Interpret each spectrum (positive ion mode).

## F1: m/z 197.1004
107.0619 12
109.0757 28 C6H9N2+ (H5N2NaO2 lost)
110.0698 100
112.0760 12
113.0348 11 C4H5N2O2+ (C2H9N2Na lost)
121.0750 20
129.1019 15 C6H13N2O+ (HN2NaO lost)
136.1134 11
139.0863 27
149.0682 11
152.0715 12
156.0775 13
183.1140 13
195.1093 12
Annotation?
[M+Na]+ of C6H14N4O2, probably Arginine, NC(N)=NCCCC(N)C(=O)O. Likely class: Carboxylic acids and derivatives. This ion alone may not settle the call. Estimated probability 0.78. Observed at 62 s.

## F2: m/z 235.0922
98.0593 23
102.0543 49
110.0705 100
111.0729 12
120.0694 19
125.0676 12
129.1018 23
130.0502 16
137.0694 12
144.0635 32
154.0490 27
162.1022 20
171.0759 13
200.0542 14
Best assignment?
Tentative composition C8H15N2O6+. Observed at 89 s.

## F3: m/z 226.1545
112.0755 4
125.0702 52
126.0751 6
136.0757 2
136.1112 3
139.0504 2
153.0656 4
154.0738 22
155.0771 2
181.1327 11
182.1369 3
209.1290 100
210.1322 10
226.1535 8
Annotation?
Tentative composition C11H20N3O2+. This scan alone may not settle the call. Observed at 90 s.

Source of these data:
Instrument: maXis
This injection: extract: methanol-water (4:1); medium: BHI broth, anaerobic; time: day 7; run type: medium control
Data set: C.acnes and S.aureus BHI coculture
Keywords: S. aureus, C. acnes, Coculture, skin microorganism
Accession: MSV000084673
